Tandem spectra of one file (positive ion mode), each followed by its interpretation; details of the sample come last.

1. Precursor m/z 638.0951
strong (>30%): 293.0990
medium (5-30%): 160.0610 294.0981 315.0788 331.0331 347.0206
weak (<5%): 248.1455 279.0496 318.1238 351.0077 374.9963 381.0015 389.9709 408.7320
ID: Tentative formulas, best first: C26H24NO18+ (93% of fragment height). RT 26 s.

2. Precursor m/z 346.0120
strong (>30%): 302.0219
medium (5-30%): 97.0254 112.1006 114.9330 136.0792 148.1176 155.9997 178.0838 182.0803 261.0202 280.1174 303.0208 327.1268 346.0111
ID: Neutral losses: CO2 to 302.0219. RT 30 s.

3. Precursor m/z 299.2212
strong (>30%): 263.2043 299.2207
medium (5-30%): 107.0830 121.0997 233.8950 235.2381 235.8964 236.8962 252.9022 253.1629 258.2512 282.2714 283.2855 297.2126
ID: Tentative composition C13H27N6O2+. This spectrum alone may not be enough to confirm it. RT 255 s.

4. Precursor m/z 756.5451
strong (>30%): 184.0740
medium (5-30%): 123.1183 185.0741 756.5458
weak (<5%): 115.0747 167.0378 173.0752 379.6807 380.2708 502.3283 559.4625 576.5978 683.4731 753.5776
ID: Tentatively the lipid PC 34:3 (C42H78NO8P, [M+H]+). A better scan would help confirm this. Confidence 0.68. RT 292 s.
Assigned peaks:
m/z 756.5458 C42H79NO8P+ (precursor)
m/z 115.0747 C6H11O2+

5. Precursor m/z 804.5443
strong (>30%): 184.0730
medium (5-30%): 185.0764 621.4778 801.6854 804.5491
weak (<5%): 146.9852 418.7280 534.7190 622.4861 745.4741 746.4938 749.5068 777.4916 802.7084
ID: Likely the lipid PC 38:7 (C46H78NO8P, [M+H]+). A better scan would help confirm this. Confidence 0.87. RT 293 s.
Assigned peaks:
m/z 804.5491 C46H79NO8P+ (precursor)
m/z 745.4741 C43H70O8P+ (loss of C3H9N)

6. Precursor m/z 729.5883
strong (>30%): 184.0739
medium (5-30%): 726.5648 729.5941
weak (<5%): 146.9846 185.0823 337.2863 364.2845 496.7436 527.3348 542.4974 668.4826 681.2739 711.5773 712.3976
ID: Ion C41H82N2O6P+, likely [M+H]+ of C41H81N2O6P; structure open. Likely class: Sphingolipids. Confidence 0.98. RT 300 s.

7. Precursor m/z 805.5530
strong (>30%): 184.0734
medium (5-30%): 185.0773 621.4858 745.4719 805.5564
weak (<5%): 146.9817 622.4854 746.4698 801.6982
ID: Likely the lipid PC 38:7 (C46H78NO8P, [M+H]+). What was isolated is the M+1 isotope of that ion. Confidence 0.80. RT 314 s.

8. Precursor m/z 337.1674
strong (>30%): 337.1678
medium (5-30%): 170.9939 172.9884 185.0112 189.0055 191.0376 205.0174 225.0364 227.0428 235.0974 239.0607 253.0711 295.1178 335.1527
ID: Neutral losses: C3H6 to 295.1178. RT 316 s.

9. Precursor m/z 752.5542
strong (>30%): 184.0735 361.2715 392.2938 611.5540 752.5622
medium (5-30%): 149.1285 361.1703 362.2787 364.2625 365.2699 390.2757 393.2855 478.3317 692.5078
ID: Tentative composition C43H79NO7P+. Likely class: Glycerophospholipids. Confidence 0.77. RT 324 s.
Assigned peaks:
m/z 752.5622 C43H79NO7P+ (precursor)
m/z 478.3317 C24H49NO6P+
m/z 362.2787 C19H41NO3P+
m/z 361.2715 C23H37O3+

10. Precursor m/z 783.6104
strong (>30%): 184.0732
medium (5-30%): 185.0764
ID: Tentative composition C45H85NO7P+. What was isolated is the M+1 isotope of that ion. Confidence 0.75. RT 329 s.

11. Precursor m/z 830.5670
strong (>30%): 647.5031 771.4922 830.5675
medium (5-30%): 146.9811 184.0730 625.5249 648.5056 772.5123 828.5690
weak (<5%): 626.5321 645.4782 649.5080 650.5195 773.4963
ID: Likely the lipid PC O-38:6;O (C46H82NO8P, [M+Na]+). Confidence 0.74. RT 346 s.
Assigned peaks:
m/z 830.5675 C46H82NNaO8P+ (precursor)
m/z 771.4922 C43H73NaO8P+ (loss of C3H9N)
m/z 146.9811 C2H5NaO4P+

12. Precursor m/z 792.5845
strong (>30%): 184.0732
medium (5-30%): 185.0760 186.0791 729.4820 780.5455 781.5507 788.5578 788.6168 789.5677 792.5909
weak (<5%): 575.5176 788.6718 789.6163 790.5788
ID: Ion C46H83NO7P+, likely [M+H]+ of C46H82NO7P; structure open. Likely class: Glycerophospholipids. A better scan would help confirm this. Confidence 0.83. RT 350 s.

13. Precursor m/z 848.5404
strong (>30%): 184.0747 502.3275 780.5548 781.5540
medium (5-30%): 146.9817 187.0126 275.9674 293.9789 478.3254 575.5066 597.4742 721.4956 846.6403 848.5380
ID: Tentative composition C45H80NNaO10P+. This ion alone may not settle the call. Confidence 0.58. RT 352 s.
Assigned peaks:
m/z 848.5380 C45H80NNaO10P+ (precursor)
m/z 575.5066 C37H67O4+
m/z 184.0747 C12H10NO+
m/z 146.9817 C2H5NaO4P+

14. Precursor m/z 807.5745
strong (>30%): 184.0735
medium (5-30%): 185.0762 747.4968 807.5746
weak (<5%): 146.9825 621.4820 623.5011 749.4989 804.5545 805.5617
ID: Likely the lipid PC 38:6 (C46H80NO8P, [M+H]+). What was isolated is the M+1 isotope of that ion. Confidence 0.85. RT 353 s.

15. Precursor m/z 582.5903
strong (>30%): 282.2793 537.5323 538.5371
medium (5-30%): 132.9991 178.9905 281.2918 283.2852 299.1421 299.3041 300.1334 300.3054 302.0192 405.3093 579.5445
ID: Likely N-[2-(hexadecanoylamino)ethyl]octadecanamide, CCCCCCCCCCCCCCCCCC(=O)NCCNC(=O)CCCCCCCCCCCCCCC or a close isomer (C36H72N2O2, [M+NH4]+). Confidence 0.71. RT 365 s.
Ranked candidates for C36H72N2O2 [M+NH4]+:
N-[2-(hexadecanoylamino)ethyl]octadecanamide, CCCCCCCCCCCCCCCCCC(=O)NCCNC(=O)CCCCCCCCCCCCCCC: 0.71
something else: 0.29
Assigned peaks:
m/z 537.5323 C34H69N2O2+ (loss of C2H7N)
m/z 299.3041 C18H39N2O+
m/z 282.2793 C18H36NO+
m/z 281.2918 C18H37N2+

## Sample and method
Organism or sample type: Homo sapiens
MS platform: maXis
Study: DrugMetabolism
MassIVE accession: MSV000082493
